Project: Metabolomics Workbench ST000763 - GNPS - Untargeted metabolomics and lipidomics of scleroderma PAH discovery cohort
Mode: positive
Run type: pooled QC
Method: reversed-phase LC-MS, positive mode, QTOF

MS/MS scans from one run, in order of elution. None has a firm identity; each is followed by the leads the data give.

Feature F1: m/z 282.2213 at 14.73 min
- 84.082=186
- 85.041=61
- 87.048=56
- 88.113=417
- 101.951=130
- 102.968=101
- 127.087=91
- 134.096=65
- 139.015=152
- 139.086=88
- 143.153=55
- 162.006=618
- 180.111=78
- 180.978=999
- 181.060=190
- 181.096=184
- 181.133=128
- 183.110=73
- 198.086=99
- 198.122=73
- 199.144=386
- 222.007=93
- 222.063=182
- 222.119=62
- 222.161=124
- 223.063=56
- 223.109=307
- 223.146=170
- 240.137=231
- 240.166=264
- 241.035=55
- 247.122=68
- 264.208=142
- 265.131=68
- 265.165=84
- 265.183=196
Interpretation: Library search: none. No confident formula. Low-mass fragments fit 134.096 C9H12N+, 88.113 C5H14N+, 84.082 C5H10N+. Possible markers: 84.082 (lysine or pipecolate immonium).

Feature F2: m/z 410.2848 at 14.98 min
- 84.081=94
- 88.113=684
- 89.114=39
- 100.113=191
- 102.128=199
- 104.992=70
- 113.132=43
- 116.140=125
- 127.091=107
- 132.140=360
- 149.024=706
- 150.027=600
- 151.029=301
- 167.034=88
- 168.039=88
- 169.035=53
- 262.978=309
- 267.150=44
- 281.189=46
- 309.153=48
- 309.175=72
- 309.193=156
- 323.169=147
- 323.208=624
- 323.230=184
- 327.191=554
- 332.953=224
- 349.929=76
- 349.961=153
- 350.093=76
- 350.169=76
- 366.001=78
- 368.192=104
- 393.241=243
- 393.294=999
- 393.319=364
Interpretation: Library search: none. No confident formula. Low-mass fragments fit 102.128 C6H16N+, 100.113 C6H14N+, 88.113 C5H14N+, 84.081 C5H10N+.

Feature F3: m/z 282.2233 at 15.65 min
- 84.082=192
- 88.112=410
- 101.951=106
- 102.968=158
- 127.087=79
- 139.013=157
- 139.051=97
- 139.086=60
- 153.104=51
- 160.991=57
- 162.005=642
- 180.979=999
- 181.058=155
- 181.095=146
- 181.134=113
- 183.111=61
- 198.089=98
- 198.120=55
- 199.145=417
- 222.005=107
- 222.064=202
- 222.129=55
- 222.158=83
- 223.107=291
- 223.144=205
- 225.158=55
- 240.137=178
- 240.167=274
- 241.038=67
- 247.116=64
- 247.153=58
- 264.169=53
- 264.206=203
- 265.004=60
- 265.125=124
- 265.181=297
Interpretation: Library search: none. No confident formula. Low-mass fragments fit 88.112 C5H14N+, 84.082 C5H10N+. Possible markers: 84.082 (lysine or pipecolate immonium).

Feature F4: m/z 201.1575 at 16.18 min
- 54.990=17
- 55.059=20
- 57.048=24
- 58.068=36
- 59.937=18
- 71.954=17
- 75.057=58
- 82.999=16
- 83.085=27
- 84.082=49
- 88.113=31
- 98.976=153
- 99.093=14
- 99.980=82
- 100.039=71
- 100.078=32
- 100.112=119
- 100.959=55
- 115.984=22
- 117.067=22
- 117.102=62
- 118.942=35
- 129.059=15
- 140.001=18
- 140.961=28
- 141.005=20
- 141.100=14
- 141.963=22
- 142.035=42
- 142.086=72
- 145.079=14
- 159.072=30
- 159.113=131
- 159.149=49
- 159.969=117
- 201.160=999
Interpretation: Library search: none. No confident formula. Low-mass fragments fit 117.102 C5H13N2O+, 88.113 C5H14N+.

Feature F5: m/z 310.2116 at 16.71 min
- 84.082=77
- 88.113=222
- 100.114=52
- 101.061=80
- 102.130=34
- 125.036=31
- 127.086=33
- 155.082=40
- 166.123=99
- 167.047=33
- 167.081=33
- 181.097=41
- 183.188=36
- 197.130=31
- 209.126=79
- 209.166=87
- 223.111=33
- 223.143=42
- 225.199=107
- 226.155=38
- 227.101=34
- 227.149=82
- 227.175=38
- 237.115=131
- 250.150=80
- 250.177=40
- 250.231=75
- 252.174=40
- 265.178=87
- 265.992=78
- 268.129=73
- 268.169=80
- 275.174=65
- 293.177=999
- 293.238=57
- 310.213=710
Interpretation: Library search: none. No confident formula. Low-mass fragments fit 166.123 C10H16NO+, 88.113 C5H14N+, 84.082 C5H10N+.
